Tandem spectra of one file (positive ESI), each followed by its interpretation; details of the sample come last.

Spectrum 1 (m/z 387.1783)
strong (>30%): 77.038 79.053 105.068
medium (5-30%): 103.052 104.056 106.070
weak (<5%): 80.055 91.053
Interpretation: Ranked ion formulas (unconfirmed): C22H27O6+ (71% of fragment height). Assuming C22H27O6+: fragments: 105.068 C8H9+, 103.052 C8H7+, 91.053 C7H7+, 79.053 C6H7+, 77.038 C6H5+. Retention 1.9 min.

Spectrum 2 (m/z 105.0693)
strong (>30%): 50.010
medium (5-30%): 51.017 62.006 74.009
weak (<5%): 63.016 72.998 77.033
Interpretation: Composition C8H9+; not identified further. Much of the strong signal is not assigned to this ion. Retention 2.0 min.

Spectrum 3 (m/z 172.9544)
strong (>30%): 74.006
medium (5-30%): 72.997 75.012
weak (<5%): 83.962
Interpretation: Reads as inorganic or metal-containing ion. This scan alone may not settle the call. Retention 1.9 min.

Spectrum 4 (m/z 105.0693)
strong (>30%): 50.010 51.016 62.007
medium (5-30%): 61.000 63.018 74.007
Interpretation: Composition C8H9+; not identified further. Much of the strong signal is not assigned to this ion. Retention 1.9 min.

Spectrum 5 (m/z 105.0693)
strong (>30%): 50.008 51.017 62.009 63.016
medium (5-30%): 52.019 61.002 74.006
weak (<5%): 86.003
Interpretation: Composition C8H9+; not identified further. Much of the strong signal is not assigned to this ion. Retention 2.0 min.

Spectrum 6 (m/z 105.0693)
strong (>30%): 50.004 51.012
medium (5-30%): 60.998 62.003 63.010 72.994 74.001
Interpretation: Composition C8H9+; not identified further. This scan alone may not settle the call. Much of the strong signal is not assigned to this ion. Retention 1.9 min.

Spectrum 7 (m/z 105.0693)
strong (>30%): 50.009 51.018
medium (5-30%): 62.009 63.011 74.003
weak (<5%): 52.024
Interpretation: Composition C8H9+; not identified further. Much of the strong signal is not assigned to this ion. Retention 1.9 min.

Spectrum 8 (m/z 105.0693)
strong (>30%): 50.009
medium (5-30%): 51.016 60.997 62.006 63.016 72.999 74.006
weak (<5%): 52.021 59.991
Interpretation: Composition C8H9+; not identified further. Much of the strong signal is not assigned to this ion. Retention 2.0 min.

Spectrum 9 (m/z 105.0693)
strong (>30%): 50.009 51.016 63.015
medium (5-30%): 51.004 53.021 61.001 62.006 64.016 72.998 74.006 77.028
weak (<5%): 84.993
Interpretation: Composition C8H9+; not identified further. Much of the strong signal is not assigned to this ion. Retention 2.0 min.

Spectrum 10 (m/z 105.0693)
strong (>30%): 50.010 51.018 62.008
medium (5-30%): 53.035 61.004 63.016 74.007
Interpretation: Composition C8H9+; not identified further. Much of the strong signal is not assigned to this ion. Retention 1.9 min.

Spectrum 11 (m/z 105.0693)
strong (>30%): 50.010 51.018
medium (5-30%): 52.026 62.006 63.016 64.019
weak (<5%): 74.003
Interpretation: Composition C8H9+; not identified further. Much of the strong signal is not assigned to this ion. Retention 1.9 min.

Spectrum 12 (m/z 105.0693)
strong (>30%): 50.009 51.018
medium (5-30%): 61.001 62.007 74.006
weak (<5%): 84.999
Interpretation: Composition C8H9+; not identified further. Much of the strong signal is not assigned to this ion. Retention 1.9 min.

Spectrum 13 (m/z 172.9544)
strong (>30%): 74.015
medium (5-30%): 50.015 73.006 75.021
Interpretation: Reads as inorganic or metal-containing ion. This scan alone may not settle the call. Retention 1.9 min.

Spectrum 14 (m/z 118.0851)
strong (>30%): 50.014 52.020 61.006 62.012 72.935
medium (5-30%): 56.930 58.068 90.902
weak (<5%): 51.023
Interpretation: Composition C5H12NO2+; not identified further. This scan alone may not settle the call. Much of the strong signal is not assigned to this ion. Retention 1.8 min.

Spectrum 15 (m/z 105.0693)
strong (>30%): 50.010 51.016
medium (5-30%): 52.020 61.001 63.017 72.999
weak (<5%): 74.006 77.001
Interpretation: Composition C8H9+; not identified further. Much of the strong signal is not assigned to this ion. Retention 2.0 min.

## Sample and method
Species: Antarctic bacteria
Acquired on: Agilent QTOF
Study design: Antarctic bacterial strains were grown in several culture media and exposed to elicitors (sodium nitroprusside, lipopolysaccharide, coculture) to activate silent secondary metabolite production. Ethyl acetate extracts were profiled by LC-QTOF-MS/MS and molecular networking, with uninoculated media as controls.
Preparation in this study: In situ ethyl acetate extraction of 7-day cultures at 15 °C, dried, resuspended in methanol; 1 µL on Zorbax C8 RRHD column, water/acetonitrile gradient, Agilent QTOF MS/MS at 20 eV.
Run details: medium: ES
Project: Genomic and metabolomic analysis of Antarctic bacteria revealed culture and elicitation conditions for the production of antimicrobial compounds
